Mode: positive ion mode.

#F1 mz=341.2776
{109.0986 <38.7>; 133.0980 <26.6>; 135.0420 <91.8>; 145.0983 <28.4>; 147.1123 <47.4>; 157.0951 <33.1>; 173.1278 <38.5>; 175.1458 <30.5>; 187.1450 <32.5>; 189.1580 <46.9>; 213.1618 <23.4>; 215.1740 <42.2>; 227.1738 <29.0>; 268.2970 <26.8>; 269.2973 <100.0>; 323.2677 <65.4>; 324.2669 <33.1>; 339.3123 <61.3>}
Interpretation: Best ion formula, uncertain: C19H37N2O3+. This scan alone may not settle the call. Retention 9.8 min.

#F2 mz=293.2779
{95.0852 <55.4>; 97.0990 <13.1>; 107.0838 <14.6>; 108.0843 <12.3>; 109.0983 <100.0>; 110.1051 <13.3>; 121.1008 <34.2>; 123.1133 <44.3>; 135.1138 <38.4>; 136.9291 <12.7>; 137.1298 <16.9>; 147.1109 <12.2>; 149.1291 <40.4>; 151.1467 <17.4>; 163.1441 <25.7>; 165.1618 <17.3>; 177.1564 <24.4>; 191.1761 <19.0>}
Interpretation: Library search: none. Formula: undetermined. Retention 10.2 min.

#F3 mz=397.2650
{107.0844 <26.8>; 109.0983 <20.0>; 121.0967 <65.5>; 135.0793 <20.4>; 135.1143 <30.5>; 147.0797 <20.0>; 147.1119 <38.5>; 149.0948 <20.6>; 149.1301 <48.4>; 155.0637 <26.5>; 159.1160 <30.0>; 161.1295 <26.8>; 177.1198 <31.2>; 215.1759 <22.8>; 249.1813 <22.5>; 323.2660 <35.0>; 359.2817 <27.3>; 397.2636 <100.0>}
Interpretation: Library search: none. Formula: undetermined. Neutral losses: C2H2O3 to 323.2660. Low-mass fragments fit 147.1119 C6H15N2O2+. Retention 10.2 min.

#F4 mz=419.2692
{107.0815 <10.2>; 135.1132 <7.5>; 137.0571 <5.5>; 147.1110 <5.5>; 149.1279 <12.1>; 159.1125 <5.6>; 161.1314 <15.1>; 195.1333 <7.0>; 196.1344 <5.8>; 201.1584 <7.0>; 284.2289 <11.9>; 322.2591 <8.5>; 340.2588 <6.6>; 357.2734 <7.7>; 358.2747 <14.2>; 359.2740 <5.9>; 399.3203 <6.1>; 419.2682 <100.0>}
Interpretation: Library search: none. Formula: undetermined. Retention 10.3 min.

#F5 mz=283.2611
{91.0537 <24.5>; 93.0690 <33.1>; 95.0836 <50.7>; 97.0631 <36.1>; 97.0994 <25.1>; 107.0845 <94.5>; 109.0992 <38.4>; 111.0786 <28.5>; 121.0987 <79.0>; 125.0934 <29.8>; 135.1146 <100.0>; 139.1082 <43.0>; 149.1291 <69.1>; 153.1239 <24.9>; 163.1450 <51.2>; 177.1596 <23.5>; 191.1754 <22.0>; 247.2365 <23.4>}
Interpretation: Best ion formula, uncertain: C18H35O2+. Another ion of the same compound would help confirm this. Much of the strong signal is not assigned to this ion. Retention 10.3 min.

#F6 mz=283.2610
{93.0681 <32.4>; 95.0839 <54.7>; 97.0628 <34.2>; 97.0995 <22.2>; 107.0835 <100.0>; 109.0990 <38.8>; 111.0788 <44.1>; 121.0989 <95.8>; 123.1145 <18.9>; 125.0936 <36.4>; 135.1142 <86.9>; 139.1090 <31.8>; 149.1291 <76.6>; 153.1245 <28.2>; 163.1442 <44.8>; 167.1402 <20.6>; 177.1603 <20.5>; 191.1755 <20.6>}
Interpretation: Best ion formula, uncertain: C18H35O2+. Another ion of the same compound would help confirm this. Much of the strong signal is not assigned to this ion. Retention 10.3 min.

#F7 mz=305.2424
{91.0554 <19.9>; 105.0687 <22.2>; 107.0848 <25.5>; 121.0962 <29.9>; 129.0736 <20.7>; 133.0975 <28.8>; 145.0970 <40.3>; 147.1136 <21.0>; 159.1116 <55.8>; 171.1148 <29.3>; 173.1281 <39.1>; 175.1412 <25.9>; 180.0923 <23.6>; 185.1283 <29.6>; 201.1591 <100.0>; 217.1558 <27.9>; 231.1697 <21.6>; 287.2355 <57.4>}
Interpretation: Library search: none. Formula: undetermined. Low-mass fragments fit 121.0962 C4H13N2O2+. Retention 10.5 min.

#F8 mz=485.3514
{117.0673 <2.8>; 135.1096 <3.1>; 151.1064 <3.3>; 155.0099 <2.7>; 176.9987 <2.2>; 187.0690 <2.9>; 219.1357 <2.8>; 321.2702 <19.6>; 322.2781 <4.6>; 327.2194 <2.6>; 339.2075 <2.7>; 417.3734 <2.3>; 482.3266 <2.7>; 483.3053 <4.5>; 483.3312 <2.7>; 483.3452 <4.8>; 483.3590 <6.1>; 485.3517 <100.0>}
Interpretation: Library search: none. Formula: undetermined. Low-mass fragments fit 151.1064 C5H15N2O3+. Retention 10.6 min.

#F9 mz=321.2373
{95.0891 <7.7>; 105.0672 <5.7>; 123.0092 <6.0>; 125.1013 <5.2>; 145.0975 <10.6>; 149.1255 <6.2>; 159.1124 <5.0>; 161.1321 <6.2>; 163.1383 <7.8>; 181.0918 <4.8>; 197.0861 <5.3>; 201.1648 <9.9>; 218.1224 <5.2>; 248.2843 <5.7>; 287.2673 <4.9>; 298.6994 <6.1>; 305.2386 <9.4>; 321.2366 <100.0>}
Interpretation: Best ion formula, uncertain: C18H34NaO3+. Another ion of the same compound would help confirm this. Retention 10.7 min.

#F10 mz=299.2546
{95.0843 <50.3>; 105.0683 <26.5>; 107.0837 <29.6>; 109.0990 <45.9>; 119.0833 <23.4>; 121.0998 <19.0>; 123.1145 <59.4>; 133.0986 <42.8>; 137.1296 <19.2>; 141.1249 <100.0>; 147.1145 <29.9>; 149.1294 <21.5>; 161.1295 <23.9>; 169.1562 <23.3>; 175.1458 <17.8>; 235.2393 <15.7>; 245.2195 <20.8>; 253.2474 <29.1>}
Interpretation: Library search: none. Formula: undetermined. Neutral losses: CH2O2 to 253.2474, CH2O2 + H2O to 235.2393. Retention 10.7 min.

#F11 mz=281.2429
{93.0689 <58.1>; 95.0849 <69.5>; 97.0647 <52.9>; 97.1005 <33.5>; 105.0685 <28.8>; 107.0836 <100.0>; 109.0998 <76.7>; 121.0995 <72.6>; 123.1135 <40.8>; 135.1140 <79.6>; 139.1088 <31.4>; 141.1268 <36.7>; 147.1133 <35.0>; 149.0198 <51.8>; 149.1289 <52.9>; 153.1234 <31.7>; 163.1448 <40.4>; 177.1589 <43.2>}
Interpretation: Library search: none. Formula: undetermined. Retention 10.7 min.

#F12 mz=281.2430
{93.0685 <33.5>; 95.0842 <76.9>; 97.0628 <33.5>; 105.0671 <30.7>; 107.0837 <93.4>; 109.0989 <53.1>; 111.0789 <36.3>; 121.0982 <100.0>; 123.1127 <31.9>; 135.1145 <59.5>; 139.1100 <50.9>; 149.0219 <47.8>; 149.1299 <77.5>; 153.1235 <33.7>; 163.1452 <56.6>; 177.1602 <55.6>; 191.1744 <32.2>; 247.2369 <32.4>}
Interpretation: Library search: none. Formula: undetermined. Retention 10.7 min.

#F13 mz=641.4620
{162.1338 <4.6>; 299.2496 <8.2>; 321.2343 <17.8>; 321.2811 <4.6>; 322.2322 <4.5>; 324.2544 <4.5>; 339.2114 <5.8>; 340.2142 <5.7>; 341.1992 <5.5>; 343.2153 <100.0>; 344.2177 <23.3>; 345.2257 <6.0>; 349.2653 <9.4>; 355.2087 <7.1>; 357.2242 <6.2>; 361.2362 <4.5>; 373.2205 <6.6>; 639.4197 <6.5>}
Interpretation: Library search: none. Formula: undetermined. Retention 10.8 min.

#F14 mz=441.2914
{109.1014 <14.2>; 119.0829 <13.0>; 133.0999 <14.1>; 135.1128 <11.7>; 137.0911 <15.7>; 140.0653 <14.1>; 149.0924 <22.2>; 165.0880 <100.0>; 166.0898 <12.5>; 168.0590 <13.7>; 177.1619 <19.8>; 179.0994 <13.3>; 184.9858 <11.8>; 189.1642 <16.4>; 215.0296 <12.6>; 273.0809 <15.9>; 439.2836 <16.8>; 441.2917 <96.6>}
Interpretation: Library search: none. Formula: undetermined. Low-mass fragments fit 109.1014 C8H13+. Retention 10.8 min.

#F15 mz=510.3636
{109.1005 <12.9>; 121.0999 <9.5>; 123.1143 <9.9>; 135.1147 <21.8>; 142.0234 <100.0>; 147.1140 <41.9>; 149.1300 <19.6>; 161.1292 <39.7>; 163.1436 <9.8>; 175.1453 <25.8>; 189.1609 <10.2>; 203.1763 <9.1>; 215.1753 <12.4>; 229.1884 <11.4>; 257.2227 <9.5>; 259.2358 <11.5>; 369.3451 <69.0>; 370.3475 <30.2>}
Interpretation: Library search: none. Formula: undetermined. Neutral losses: C2H8NO4P to 369.3451. Retention 11.0 min.

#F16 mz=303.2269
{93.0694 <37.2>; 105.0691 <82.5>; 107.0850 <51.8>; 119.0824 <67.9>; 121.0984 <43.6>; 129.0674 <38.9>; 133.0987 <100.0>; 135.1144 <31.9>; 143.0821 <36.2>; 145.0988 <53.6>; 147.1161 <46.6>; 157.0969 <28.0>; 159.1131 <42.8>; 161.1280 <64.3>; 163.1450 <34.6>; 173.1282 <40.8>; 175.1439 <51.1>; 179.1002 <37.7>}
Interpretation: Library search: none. Formula: undetermined. Low-mass fragments fit 107.0850 C8H11+, 93.0694 C7H9+. Retention 11.1 min.

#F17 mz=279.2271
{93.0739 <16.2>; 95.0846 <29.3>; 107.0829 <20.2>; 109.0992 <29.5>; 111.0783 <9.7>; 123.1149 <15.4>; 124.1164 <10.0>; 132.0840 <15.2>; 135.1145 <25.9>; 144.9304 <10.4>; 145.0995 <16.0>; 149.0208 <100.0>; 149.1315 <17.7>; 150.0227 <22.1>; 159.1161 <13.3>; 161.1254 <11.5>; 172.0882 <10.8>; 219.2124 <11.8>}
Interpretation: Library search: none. Formula: undetermined. Retention 11.2 min.

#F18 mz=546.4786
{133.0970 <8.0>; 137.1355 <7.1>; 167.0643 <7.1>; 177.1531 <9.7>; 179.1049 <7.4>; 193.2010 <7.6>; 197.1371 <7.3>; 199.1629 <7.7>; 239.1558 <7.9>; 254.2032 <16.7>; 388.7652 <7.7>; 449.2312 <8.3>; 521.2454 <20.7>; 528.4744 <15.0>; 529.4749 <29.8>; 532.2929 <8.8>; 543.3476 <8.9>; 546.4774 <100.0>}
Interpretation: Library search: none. Formula: undetermined. Retention 11.5 min.

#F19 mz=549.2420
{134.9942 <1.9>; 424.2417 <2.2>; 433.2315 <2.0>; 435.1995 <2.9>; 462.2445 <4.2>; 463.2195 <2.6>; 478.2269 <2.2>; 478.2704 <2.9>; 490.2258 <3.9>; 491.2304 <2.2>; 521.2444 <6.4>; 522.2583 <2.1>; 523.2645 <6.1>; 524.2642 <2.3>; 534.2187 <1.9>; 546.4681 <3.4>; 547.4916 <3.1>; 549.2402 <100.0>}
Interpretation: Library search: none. Formula: undetermined. Neutral losses: CO to 521.2444. Retention 11.8 min.

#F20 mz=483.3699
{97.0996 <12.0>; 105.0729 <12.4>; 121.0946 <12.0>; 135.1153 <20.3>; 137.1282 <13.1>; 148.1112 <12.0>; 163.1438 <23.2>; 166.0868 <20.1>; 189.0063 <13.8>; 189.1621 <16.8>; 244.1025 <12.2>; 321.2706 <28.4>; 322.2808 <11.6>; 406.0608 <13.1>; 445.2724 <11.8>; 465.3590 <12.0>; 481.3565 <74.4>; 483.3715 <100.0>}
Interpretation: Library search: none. Formula: undetermined. Neutral losses: H2O to 465.3590. Low-mass fragments fit 97.0996 C7H13+. Retention 11.8 min.

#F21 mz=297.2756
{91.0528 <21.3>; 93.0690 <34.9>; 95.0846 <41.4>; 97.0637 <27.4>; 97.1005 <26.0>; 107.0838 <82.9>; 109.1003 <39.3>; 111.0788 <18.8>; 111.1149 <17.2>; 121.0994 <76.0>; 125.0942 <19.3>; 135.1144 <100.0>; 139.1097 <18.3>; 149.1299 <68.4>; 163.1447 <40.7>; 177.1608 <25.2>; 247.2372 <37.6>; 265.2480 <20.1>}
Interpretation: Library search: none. Formula: undetermined. Neutral losses: CH4O to 265.2480. Low-mass fragments fit 97.1005 C7H13+. Retention 12.0 min.

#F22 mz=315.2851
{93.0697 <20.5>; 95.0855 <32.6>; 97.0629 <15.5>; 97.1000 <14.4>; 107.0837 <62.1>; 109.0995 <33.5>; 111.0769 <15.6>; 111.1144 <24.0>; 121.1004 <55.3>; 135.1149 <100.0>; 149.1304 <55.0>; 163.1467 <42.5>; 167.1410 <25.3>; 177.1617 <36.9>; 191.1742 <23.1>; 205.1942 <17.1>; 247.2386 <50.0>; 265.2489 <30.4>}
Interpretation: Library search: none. Formula: undetermined. Low-mass fragments fit 97.1000 C7H13+, 95.0855 C7H11+, 93.0697 C7H9+. Retention 12.0 min.

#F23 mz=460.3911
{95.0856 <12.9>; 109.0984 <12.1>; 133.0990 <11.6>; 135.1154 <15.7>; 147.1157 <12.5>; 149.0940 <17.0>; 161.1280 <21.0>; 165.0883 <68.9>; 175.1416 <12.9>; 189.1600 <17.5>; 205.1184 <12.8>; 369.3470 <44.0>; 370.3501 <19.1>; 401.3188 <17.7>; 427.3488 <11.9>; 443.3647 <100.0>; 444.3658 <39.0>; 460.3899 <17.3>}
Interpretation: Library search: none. Ranked ion formulas (unconfirmed): C28H50N3O2+ 0.62. Assuming C28H50N3O2+: peaks explained: 443.3647 C28H47N2O2+, 369.3470 C22H45N2O2+, 189.1600 C9H21N2O2+, 161.1280 C7H17N2O2+, 147.1157 C11H15+, 135.1154 C10H15+, 95.0856 C7H11+. Neutral losses: NH3 to 443.3647, C3H9N to 401.3188. Retention 12.2 min.

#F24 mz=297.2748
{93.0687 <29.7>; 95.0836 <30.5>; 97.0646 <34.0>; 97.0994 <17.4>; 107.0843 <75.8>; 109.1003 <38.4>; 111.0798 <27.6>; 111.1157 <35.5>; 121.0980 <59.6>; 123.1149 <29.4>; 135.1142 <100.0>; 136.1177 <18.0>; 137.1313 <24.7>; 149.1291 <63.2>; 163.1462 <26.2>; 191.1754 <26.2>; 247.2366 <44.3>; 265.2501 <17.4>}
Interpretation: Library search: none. Formula: undetermined. Retention 12.2 min.

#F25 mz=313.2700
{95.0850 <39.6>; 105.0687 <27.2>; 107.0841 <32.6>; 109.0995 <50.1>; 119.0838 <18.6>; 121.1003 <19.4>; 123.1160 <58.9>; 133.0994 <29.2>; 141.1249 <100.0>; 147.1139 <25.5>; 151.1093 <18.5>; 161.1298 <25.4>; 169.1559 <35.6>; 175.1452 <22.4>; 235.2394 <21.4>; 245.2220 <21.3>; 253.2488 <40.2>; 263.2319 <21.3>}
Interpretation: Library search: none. Formula: undetermined. Neutral losses: C2H4O2 to 253.2488. Low-mass fragments fit 95.0850 C7H11+. Retention 12.3 min.

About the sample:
Organisms in the study include: Homo sapiens, Rattus norvegicus
Mass spectrometer: maXis
Preparation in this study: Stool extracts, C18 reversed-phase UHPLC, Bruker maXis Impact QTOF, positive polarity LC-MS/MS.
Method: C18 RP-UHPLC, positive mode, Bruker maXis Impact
Material: stool
Data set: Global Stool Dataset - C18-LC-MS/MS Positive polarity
Tags: Stool
MassIVE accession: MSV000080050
